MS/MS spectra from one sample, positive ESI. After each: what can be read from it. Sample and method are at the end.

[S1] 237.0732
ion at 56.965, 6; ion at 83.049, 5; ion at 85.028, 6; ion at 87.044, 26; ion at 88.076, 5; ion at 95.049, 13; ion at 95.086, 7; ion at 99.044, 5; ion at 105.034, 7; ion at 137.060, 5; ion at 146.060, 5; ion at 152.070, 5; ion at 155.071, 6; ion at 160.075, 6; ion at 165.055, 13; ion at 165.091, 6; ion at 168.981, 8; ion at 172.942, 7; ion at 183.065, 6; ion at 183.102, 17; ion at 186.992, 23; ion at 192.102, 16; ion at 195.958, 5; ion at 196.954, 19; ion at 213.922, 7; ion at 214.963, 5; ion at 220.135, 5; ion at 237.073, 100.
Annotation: Best ion formula, uncertain: C10H14NaO5+. Another ion of the same compound would help confirm this. Elutes at 0.4 min.

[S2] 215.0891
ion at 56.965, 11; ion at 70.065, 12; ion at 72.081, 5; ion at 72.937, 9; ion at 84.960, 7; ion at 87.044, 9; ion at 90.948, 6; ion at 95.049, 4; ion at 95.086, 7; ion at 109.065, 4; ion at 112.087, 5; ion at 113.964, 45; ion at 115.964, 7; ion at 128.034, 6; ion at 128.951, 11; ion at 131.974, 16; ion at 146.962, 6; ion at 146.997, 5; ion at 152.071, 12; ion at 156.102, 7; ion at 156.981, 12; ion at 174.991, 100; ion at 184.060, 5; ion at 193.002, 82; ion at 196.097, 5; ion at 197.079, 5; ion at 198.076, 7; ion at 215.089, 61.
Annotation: Low-mass fragments fit 87.044 C4H7O2+, 72.081 C4H10N+, 70.065 C4H8N+. Elutes at 0.4 min.

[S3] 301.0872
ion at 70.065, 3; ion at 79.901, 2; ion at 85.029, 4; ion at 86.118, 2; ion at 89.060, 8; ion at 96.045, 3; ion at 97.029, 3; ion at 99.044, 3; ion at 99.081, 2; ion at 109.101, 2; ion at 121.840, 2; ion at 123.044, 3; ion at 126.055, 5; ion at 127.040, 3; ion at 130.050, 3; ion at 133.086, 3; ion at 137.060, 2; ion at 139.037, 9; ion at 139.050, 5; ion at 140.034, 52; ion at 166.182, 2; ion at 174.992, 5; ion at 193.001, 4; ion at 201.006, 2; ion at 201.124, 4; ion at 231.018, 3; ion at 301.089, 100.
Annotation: Best ion formula, uncertain: C11H18NaO8+. A better scan would help confirm this. Elutes at 0.4 min.

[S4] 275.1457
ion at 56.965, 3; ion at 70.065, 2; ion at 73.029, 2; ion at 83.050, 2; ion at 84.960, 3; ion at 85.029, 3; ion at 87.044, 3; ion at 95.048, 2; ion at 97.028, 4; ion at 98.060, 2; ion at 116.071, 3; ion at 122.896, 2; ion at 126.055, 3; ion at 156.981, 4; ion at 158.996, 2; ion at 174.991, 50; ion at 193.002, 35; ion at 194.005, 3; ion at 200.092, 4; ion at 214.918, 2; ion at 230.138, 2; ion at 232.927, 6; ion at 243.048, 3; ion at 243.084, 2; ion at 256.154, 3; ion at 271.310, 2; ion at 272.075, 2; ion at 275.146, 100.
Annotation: Best ion formula, uncertain: C11H24NaO6+. Another ion of the same compound would help confirm this. Elutes at 0.4 min.

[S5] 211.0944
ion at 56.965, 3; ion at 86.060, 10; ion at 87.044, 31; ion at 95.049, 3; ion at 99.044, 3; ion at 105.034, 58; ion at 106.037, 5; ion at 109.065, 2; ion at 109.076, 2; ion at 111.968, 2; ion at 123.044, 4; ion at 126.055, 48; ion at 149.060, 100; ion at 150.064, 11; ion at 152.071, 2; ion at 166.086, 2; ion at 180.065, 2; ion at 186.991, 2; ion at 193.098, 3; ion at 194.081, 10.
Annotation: The ion is C9H16NaO4+. Another ion of the same compound would help confirm this. Elutes at 0.4 min.

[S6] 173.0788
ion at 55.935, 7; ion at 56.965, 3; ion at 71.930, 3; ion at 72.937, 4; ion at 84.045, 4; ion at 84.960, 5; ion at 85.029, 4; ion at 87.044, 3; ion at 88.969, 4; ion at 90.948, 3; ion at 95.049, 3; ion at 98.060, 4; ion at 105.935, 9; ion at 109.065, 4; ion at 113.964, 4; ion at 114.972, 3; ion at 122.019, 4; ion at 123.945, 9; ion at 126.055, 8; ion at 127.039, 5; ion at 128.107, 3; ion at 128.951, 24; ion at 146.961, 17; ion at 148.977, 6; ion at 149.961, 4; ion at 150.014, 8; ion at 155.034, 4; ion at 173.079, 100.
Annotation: Best ion formula, uncertain: C6H14NaO4+. A better scan would help confirm this. Elutes at 0.4 min.

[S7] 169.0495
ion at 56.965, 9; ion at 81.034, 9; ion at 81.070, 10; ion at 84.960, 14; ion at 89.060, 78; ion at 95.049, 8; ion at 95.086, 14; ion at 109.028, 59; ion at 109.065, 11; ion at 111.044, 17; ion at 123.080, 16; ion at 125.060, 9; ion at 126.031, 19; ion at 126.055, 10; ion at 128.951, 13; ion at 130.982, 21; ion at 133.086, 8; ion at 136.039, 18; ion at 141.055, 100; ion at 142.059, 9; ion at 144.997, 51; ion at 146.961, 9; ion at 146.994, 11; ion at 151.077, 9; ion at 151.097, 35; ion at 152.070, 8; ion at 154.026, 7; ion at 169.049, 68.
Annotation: C8H9O4+; most likely C8H8O4 as [M+H]+. No structure assigned. Elutes at 0.4 min.

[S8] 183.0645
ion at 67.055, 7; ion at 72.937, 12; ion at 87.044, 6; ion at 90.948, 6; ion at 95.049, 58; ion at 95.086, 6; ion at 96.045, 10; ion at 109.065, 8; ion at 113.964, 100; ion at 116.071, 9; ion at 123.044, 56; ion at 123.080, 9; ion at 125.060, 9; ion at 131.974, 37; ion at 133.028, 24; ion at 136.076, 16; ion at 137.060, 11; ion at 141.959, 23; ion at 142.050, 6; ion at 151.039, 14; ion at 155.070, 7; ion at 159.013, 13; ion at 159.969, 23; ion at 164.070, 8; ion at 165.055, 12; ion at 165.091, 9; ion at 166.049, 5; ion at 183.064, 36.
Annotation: The ion is C9H11O4+. A better scan would help confirm this. Elutes at 0.4 min.

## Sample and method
Source: Homo sapiens
Instrument: Q Exactive
Sample: time: day 5; material: arm skin swab; extract: ethanol-water (9:1); method: C18 reverse phase, positive ESI, Q Exactive
